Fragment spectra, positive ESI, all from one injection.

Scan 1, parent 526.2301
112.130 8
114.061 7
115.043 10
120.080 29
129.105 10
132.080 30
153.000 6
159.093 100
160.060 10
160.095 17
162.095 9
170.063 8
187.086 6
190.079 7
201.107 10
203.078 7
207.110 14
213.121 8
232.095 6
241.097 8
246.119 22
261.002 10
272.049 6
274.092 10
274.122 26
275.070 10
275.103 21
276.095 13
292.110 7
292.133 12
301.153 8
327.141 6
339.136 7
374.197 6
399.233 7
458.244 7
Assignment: Small ions: 132.080 C9H10N+, 120.080 C8H10N+. Formula: undetermined. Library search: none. RT 3.3 min.

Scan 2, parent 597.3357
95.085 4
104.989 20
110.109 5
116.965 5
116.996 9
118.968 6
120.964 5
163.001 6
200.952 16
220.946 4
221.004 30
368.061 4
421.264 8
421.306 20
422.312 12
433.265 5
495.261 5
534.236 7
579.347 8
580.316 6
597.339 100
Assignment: Losses from the precursor: C6H8O6 to 421.306. Small ions: 95.085 C7H11+. Formula: undetermined. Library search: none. RT 7.8 min.

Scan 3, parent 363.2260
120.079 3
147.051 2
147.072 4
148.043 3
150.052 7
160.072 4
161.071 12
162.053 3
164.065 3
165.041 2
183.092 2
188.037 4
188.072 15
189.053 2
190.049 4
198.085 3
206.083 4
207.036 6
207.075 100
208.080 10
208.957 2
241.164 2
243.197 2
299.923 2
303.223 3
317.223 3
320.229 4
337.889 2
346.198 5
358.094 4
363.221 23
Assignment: Ion C20H31N2O4+, likely [M+H]+ of C20H30N2O4; structure open. Confidence 0.79. RT 4.7 min.
Annotated peaks: 161.071 C9H9N2O+; 190.049 C10H8NO3+; 207.075 C10H11N2O3+; 346.198 C20H28NO4+

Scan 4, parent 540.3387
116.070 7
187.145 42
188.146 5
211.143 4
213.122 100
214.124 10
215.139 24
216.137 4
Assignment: Ion formula probably C26H46N5O7+. A better scan would help confirm this. Confidence 0.55. RT 3.0 min.
Annotated peaks: 116.070 C5H10NO2+; 213.122 C10H17N2O3+; 215.139 C10H19N2O3+
Ranked candidates for C26H45N5O7 [M+H]+: CCC(C)C(N)C(=O)N1CCCC1C(=O)N1CCCC1C(=O)NC(CC(C)C)C(=O)NC(C(=O)O)C(C)O (0.10); CCC(C)C(N)C(=O)N1CCCC1C(=O)N1CCCC1C(=O)NC(C(=O)NC(C(=O)O)C(C)O)C(C)CC (in silico) (0.06); other (0.84)

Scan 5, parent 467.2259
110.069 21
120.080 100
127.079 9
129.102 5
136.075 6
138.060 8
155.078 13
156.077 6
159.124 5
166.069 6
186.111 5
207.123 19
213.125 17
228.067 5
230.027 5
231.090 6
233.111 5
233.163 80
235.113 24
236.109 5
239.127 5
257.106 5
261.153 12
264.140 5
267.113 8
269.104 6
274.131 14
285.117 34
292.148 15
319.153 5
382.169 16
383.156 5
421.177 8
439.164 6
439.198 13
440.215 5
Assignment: Small ions: 136.075 C8H10NO+, 120.080 C8H10N+. Formula: undetermined. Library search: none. RT 3.5 min.

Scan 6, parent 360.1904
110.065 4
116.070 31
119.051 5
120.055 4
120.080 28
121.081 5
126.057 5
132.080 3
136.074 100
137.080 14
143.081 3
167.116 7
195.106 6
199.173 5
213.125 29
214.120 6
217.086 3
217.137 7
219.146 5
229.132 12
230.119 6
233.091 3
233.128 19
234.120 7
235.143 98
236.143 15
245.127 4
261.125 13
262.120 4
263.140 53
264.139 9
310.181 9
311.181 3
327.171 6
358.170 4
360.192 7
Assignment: Small ions: 120.080 C8H10N+, 116.070 C5H10NO2+. Formula: undetermined. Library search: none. RT 3.5 min.

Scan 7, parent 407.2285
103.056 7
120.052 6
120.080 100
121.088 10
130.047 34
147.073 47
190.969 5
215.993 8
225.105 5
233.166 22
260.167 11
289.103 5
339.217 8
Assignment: Ion formula probably C20H31N4O5+. A better scan would help confirm this. RT 2.2 min.

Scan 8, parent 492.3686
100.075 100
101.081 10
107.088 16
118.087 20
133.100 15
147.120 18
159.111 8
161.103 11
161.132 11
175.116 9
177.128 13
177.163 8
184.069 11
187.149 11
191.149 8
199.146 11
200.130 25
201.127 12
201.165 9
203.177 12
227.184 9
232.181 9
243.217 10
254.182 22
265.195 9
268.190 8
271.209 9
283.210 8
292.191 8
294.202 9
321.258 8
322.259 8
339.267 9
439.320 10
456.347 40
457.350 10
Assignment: Ion formula probably C29H50NO5+. RT 5.2 min.

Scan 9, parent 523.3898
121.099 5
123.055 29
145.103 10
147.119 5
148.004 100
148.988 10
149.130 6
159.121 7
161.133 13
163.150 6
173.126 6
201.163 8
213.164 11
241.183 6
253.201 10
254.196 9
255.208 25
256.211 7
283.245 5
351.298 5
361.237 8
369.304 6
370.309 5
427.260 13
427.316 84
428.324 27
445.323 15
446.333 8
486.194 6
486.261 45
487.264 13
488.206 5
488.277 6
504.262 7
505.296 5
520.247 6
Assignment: Small ions: 161.133 C12H17+, 123.055 C6H7N2O+. Formula: undetermined. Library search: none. RT 5.1 min.

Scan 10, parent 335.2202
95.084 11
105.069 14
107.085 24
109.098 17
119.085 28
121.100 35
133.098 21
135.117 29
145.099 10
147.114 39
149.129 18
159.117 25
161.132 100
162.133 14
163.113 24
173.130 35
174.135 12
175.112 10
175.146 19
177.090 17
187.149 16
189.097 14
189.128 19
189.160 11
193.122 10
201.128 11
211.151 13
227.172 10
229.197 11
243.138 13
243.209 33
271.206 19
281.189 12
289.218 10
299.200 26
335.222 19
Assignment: Ion formula C20H31O4+; adduct and structure open. A better scan would help confirm this. RT 5.5 min.

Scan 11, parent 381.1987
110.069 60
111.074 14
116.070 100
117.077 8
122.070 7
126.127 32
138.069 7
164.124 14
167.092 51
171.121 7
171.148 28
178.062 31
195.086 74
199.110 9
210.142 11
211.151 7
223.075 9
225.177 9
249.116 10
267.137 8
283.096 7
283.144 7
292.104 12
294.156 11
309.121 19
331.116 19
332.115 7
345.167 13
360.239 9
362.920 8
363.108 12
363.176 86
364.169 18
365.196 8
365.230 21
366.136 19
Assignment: Small ions: 126.127 C8H16N+, 122.070 C6H8N3+, 116.070 C5H10NO2+. Formula: undetermined. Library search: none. RT 3.2 min.

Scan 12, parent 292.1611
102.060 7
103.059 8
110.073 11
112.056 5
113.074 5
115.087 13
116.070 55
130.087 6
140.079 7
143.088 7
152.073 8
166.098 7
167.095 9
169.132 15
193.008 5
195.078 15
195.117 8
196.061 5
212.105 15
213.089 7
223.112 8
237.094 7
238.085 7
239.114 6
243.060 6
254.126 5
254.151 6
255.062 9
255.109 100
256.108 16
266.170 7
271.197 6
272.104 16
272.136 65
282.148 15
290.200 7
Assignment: Small ions: 116.070 C5H10NO2+. Formula: undetermined. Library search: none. RT 3.0 min.

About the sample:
Source given for the study: animalia
Acquired on: maXis
Preparation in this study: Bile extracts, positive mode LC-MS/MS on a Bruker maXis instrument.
Material: bile
Method: positive mode LC-MS/MS, maXis
Title: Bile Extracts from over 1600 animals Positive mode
